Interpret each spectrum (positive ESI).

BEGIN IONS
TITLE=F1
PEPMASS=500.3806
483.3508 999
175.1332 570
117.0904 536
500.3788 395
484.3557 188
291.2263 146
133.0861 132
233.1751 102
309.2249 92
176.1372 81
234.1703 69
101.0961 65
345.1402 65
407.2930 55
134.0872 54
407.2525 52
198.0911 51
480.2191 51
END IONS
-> [M+NH4]+ of C24H50O9; probably PPG (8), CC(O)COC(C)COC(C)COC(C)COC(C)COC(C)COC(C)COC(C)CO or a near isomer. Likely class: Organooxygen compounds. This scan alone may not settle the call. Estimated probability 0.86. Retention time: 263 s.
Ranked candidates for C24H50O9 [M+NH4]+: PPG (8), CC(O)COC(C)COC(C)COC(C)COC(C)COC(C)COC(C)COC(C)CO, p=41% | CC(O)COC(C)COC(C)COC(C)COCC(C)OCC(C)OCC(C)OCC(C)O, p=7% | OCCCOCCCOCCCOCCCOCCCOCCCOCCCOCCCO, p=3% | not listed, p=49%
Fragment ions: 101.0961 = C6H13O+ | 117.0904 = C6H13O2+ | 133.0861 = C6H13O3+ | 175.1332 = C9H19O3+ | 233.1751 = C12H25O4+ | 234.1703 = C11H24NO4+ | 309.2249 = C15H33O6+ (C9H21NO3 lost) | 483.3508 = C24H51O9+ (NH3 lost) | 500.3788 = C24H54NO9+ precursor

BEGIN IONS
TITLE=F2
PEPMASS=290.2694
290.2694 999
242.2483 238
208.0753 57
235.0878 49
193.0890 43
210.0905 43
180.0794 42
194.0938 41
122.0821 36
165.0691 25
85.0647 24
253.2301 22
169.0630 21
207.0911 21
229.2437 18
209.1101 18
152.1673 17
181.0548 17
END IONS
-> Tentative composition C16H36NO3+. Retention time: 291 s.

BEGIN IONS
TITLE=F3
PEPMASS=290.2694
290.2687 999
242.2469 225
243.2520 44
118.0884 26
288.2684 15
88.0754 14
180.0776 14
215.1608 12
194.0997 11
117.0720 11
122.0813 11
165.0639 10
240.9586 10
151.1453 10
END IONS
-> Ion formula C16H36NO3+; adduct and structure open. This scan alone may not settle the call. Estimated probability 0.95. Retention time: 293 s.
Ranked candidates for C16H36NO3 [M]+: dodecyl-hydroxy-bis(2-hydroxyethyl)azanium, CCCCCCCCCCCC[N+](O)(CCO)CCO, p=30% | not listed, p=70%
Fragment ions: 88.0754 = C4H10NO+ | 122.0813 = C4H12NO3+ (C12H24 lost) | 242.2469 = C15H32NO+ (CH4O2 lost) | 290.2687 = C16H36NO3+ precursor

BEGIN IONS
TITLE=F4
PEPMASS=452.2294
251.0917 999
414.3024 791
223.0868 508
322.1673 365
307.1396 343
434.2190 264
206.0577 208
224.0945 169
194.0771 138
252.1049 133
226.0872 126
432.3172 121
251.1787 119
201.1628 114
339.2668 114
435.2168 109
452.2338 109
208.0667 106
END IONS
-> C24H30N5O4+; most likely C24H29N5O4 as [M+H]+. No structure assigned. Estimated probability 0.73. Retention time: 267 s.
Ranked candidates for C24H29N5O4 [M+H]+: CCCCC(=O)N(Cc1ccc(-c2ccccc2-c2nn[nH]n2)c(O)c1)C(C(=O)O)C(C)C (in silico), p=11% | CCCCC(=O)N(Cc1ccc(-c2ccccc2-c2nn[nH]n2)cc1O)C(C(=O)O)C(C)C (in silico), p=6% | CCCCC(=O)N(Cc1ccc(-c2ccccc2-n2nn[nH]c2=O)cc1)C(C(=O)O)C(C)C, p=3% | not listed, p=80%
Fragment ions: 201.1628 = C15H21+ | 223.0868 = C14H11N2O+ | 224.0945 = C14H12N2O+• | 226.0872 = C14H12NO2+ | 251.0917 = C14H11N4O+ | 251.1787 = C19H23+ | 307.1396 = C14H19N4O4+ (C10H11N lost) | 434.2190 = C24H28N5O3+ (H2O lost)

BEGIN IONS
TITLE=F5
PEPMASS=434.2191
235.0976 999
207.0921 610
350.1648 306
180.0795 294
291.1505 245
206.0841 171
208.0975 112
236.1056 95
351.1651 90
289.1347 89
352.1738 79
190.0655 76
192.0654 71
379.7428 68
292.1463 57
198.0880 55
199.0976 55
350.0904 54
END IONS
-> Tentative composition C24H28N5O3+. Estimated probability 0.63. Retention time: 276 s.
Ranked candidates: Valeryl-4-hydroxyvalsartan, CC(O)CCC(=O)N(Cc1ccc(-c2ccccc2-c2nn[nH]n2)cc1)C(C(=O)O)C(C)C as [M+H-H2O]+, p=30% | CCC(=O)N(Cc1ccc(-c2ccccc2-c2nn[nH]n2)cc1)CC1(C(=O)O)CCCC1 as [M+H]+ (in silico), p=3% | not listed, p=67%
Fragment ions: 180.0795 = C13H10N+ | 190.0655 = C14H8N+ | 192.0654 = C10H10NO3+ | 198.0880 = C8H12N3O3+ | 199.0976 = C11H11N4+ | 206.0841 = C14H10N2+• | 207.0921 = C14H11N2+ | 235.0976 = C14H11N4+ (C10H17NO3 lost) | 236.1056 = C16H14NO+ (C8H14N4O2 lost) | 289.1347 = C19H17N2O+ (C5H11N3O2 lost) | 291.1505 = C19H19N2O+ (C5H9N3O2 lost) | 352.1738 = C19H22N5O2+ (C5H6O lost)

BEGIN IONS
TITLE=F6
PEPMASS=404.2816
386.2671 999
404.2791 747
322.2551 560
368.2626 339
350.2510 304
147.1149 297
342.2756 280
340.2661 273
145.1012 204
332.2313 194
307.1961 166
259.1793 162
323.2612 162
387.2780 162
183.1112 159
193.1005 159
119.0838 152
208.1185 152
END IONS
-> Tentative composition C24H38NO4+. This scan alone may not settle the call. Retention time: 293 s.

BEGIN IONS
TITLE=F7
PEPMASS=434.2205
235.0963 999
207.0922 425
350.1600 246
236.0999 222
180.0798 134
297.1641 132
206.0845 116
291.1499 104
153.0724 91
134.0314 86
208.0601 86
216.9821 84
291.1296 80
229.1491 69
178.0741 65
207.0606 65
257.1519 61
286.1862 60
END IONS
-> [M+H-H2O]+ of C24H29N5O4; a weak lead is Valeryl-4-hydroxyvalsartan, CC(O)CCC(=O)N(Cc1ccc(-c2ccccc2-c2nn[nH]n2)cc1)C(C(=O)O)C(C)C or something close to it. Estimated probability 0.58. Retention time: 275 s.
Ranked candidates for C24H29N5O4 [M+H-H2O]+: Valeryl-4-hydroxyvalsartan, CC(O)CCC(=O)N(Cc1ccc(-c2ccccc2-c2nn[nH]n2)cc1)C(C(=O)O)C(C)C, p=43% | not listed, p=57%
Fragment ions: 180.0798 = C13H10N+ | 206.0845 = C14H10N2+• | 207.0922 = C14H11N2+ | 208.0601 = C11H6N5+ | 235.0963 = C14H11N4+ (C10H17NO3 lost) | 291.1499 = C19H19N2O+ (C5H9N3O2 lost) | 350.1600 = C19H20N5O2+ (C5H8O lost)

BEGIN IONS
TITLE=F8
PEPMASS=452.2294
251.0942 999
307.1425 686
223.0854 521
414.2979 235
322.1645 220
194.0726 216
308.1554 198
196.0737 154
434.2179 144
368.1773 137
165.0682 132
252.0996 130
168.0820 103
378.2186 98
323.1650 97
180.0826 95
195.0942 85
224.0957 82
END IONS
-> C24H30N5O4+; most likely C24H29N5O4 as [M+H]+. No structure assigned. Estimated probability 0.84. Retention time: 268 s.
Ranked candidates for C24H29N5O4 [M+H]+: CCCCC(=O)N(Cc1ccc(-c2ccccc2-c2nn[nH]n2)cc1O)C(C(=O)O)C(C)C (in silico), p=10% | CCCCC(=O)N(Cc1ccc(-c2ccccc2-c2nn[nH]n2)c(O)c1)C(C(=O)O)C(C)C (in silico), p=9% | CCCCC(=O)N(Cc1ccc(-c2ccccc2-n2nn[nH]c2=O)cc1)C(C(=O)O)C(C)C, p=5% | not listed, p=76%
Fragment ions: 194.0726 = C14H10O+• | 223.0854 = C14H11N2O+ | 251.0942 = C16H13NO2+• | 307.1425 = C19H19N2O2+ (C5H11N3O2 lost) | 322.1645 = C18H20N5O+ (C6H10O3 lost) | 378.2186 = C23H28N3O2+ (CH2N2O2 lost) | 434.2179 = C24H28N5O3+ (H2O lost)

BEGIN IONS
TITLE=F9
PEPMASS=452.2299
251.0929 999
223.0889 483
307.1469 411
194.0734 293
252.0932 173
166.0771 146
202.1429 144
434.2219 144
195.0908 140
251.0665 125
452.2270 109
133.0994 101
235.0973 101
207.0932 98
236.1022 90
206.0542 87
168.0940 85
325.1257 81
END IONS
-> Tentative composition C24H30N5O4+. Estimated probability 0.58. Retention time: 277 s.
Ranked candidates for C24H29N5O4 [M+H]+: CCCCC(=O)N(Cc1ccc(-c2ccccc2-c2nn[nH]n2)c(O)c1)C(C(=O)O)C(C)C (in silico), p=8% | CCCCC(=O)N(Cc1ccc(-c2ccccc2-c2nn[nH]n2)cc1O)C(C(=O)O)C(C)C (in silico), p=4% | Valeryl-4-hydroxyvalsartan, CC(O)CCC(=O)N(Cc1ccc(-c2ccccc2-c2nn[nH]n2)cc1)C(C(=O)O)C(C)C, p=4% | CCCCC(=O)N(Cc1ccc(-c2ccccc2-n2nn[nH]c2=O)cc1)C(C(=O)O)C(C)C, p=3% | not listed, p=81%
Fragment ions: 166.0771 = C13H10+• | 194.0734 = C14H10O+• | 195.0908 = C13H11N2+ | 202.1429 = C10H20NO3+ | 236.1022 = C11H14N3O3+ | 251.0929 = C14H11N4O+ | 452.2270 = C24H30N5O4+ precursor

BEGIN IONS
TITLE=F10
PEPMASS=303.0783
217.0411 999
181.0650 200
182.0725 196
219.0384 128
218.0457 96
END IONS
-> Tentative composition C17H16ClO3+. Estimated probability 0.77. Retention time: 279 s.
Ranked candidates for C17H17ClO4 [M+H-H2O]+: Fenirofibrate, CC(C)(Oc1ccc(C(O)c2ccc(Cl)cc2)cc1)C(=O)O, p=30% | not listed, p=70%
Fragment ions: 181.0650 = C13H9O+ (C4H7ClO2 lost) | 182.0725 = C13H10O+• | 217.0411 = C13H10ClO+ (C4H6O2 lost)

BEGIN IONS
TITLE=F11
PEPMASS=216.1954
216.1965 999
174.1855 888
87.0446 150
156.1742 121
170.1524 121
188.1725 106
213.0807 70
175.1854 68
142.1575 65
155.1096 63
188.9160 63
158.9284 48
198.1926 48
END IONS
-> C12H26NO2+; most likely C12H25NO2 as [M+H]+. No structure assigned. This scan alone may not settle the call. Estimated probability 0.89. Retention time: 266 s.
Ranked candidates for C12H25NO2 [M+H]+: CC(=O)NCCCCCCCCCCO (in silico), p=13% | CCCCCCCCN(CCO)C(C)=O (in silico), p=5% | not listed, p=82%
Fragment ions: 87.0446 = C4H7O2+ (C8H19N lost) | 156.1742 = C10H22N+ (C2H4O2 lost) | 174.1855 = C10H24NO+ (C2H2O lost) | 216.1965 = C12H26NO2+ precursor

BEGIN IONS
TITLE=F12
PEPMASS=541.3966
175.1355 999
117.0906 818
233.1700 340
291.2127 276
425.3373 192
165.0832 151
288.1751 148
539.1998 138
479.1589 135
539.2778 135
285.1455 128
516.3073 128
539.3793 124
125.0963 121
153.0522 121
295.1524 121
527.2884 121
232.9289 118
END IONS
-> Ion formula C27H57O10+; adduct and structure open. This scan alone may not settle the call. Much of the strong signal is not assigned to this ion. Retention time: 282 s.

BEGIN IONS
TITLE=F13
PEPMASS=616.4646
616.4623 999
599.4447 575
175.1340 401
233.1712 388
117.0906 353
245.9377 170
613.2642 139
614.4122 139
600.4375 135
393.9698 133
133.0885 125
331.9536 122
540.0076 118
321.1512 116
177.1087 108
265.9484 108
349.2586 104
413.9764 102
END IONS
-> Ion formula C30H66NO11+; adduct and structure open. This scan alone may not settle the call. Retention time: 298 s.

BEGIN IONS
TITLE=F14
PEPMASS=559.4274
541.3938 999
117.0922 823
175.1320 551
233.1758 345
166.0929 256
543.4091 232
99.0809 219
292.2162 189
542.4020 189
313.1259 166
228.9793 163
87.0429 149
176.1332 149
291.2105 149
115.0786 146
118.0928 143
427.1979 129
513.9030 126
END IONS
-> Losses from the precursor: NH3 to 542.4020. By mass alone: 99.0809 C6H11O+, 87.0429 C4H7O2+. No confident formula. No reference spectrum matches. Retention time: 282 s.

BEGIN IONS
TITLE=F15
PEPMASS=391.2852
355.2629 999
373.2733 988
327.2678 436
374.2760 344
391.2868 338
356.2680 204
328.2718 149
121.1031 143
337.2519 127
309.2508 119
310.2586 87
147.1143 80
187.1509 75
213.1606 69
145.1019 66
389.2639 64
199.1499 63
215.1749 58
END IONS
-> Ion formula C24H39O4+; adduct and structure open. This scan alone may not settle the call. Estimated probability 0.98. Retention time: 290 s.
Fragment ions: 145.1019 = C11H13+ | 327.2678 = C23H35O+ (CH2O2 + H2O lost) | 337.2519 = C24H33O+ (3 H2O lost) | 355.2629 = C24H35O2+ (2 H2O lost) | 373.2733 = C24H37O3+ (H2O lost) | 391.2868 = C24H39O4+ precursor

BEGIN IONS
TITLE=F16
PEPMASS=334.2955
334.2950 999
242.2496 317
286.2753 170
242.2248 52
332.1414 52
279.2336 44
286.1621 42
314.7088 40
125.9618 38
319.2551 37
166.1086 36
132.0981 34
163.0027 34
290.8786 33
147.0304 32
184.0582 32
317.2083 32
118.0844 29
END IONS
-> Tentative composition C18H40NO4+. This scan alone may not settle the call. Retention time: 293 s.

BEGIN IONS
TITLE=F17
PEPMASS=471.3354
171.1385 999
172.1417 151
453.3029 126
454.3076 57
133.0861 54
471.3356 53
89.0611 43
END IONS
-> By mass alone: 171.1385 C10H19O2+, 133.0861 C6H13O3+. Candidate ion formulas, none certain: C24H47N4O3S+, score 0.12. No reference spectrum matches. Retention time: 295 s.

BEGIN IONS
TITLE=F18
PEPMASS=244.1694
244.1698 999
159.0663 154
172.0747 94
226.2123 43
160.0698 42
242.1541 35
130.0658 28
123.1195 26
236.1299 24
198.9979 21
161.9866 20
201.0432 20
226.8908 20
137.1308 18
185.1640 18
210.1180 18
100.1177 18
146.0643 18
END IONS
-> C16H22NO+; most likely C16H21NO as [M+H]+. No structure assigned. Retention time: 272 s.

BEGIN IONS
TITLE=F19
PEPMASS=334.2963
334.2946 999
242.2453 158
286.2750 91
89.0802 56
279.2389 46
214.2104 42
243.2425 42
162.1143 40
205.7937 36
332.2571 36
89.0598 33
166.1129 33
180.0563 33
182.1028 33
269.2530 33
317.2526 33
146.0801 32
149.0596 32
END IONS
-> Tentative composition C18H40NO4+. This scan alone may not settle the call. Retention time: 292 s.

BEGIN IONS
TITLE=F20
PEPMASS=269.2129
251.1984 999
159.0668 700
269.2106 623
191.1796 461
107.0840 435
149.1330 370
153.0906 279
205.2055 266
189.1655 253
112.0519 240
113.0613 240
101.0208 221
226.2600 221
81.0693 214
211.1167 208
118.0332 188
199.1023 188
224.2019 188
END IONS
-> Ion formula C16H29O3+; adduct and structure open. This scan alone may not settle the call. Retention time: 272 s.

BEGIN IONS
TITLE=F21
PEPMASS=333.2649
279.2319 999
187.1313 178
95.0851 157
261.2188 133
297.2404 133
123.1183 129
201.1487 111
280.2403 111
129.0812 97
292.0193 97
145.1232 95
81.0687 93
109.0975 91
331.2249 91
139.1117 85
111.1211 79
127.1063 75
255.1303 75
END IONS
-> C18H37O5+; most likely C18H36O5 as [M+H]+. No structure assigned. This scan alone may not settle the call. Estimated probability 0.92. Retention time: 284 s.
Ranked candidates for C18H36O5 [M+H]+: Isophloionolic acid, O=C(O)CCCCCCCC(O)C(O)CCCCCCCCO, p=8% | 10,11,12-trihydroxyoctadecanoic acid, CCCCCCC(O)C(O)C(O)CCCCCCCCC(=O)O, p=7% | O=C(O)CCCCCCCCC(O)C(O)CCCCCCCO (in silico), p=3% | 9,10,12-trihydroxyoctadecanoic acid, CCCCCCC(O)CC(O)C(O)CCCCCCCC(=O)O, p=3% | not listed, p=79%
Fragment ions: 81.0687 = C6H9+ | 95.0851 = C7H11+ | 139.1117 = C9H15O+ (C9H22O4 lost) | 187.1313 = C10H19O3+ (C8H18O2 lost) | 201.1487 = C11H21O3+ (C7H16O2 lost) | 279.2319 = C18H31O2+ (3 H2O lost) | 297.2404 = C18H33O3+ (2 H2O lost)

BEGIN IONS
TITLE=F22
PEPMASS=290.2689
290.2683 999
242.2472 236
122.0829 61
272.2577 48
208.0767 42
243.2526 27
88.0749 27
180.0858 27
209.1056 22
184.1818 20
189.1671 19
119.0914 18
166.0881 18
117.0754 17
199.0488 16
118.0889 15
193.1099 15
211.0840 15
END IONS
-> Tentative composition C16H36NO3+. Estimated probability 0.63. Retention time: 292 s.
Fragment ions: 88.0749 = C4H10NO+ | 242.2472 = C15H32NO+ (CH4O2 lost) | 272.2577 = C16H34NO2+ (H2O lost) | 290.2683 = C16H36NO3+ precursor

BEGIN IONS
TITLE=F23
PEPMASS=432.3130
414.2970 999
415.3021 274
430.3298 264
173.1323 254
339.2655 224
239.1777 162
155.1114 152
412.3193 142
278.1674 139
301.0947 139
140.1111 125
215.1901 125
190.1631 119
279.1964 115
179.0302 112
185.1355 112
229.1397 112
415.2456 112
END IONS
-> Ion formula C26H42NO4+; adduct and structure open. This scan alone may not settle the call. Retention time: 266 s.

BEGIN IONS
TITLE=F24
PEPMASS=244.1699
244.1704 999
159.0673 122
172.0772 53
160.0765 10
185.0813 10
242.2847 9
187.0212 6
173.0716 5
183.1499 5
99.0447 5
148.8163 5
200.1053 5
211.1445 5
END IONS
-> C16H22NO+; most likely C16H21NO as [M+H]+. No structure assigned. Likely class: Quinolines and derivatives. This scan alone may not settle the call. Estimated probability 0.87. Retention time: 273 s.
Ranked candidates for C16H21NO [M+H]+: HHQ, CCCCCCCc1cc(=O)c2ccccc2[nH]1, p=25% | 2-(5-methylhexyl)-1H-quinolin-4-one, CC(C)CCCCc1cc(=O)c2ccccc2[nH]1, p=18% | not listed, p=57%
Fragment ions: 159.0673 = C10H9NO+• | 200.1053 = C13H14NO+ (C3H8 lost) | 244.1704 = C16H22NO+ precursor

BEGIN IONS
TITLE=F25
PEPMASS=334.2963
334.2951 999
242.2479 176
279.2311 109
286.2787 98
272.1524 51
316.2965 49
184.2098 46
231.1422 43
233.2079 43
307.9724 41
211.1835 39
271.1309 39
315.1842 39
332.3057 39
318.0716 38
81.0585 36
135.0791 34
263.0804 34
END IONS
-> Tentative composition C18H40NO4+. This scan alone may not settle the call. Retention time: 291 s.

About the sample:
Sample origin: Homo sapiens
MS platform: maXis
Study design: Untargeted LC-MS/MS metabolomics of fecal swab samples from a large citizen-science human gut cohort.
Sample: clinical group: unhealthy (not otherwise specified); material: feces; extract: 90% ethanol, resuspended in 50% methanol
Title: AmericanGut3K dataset
Repository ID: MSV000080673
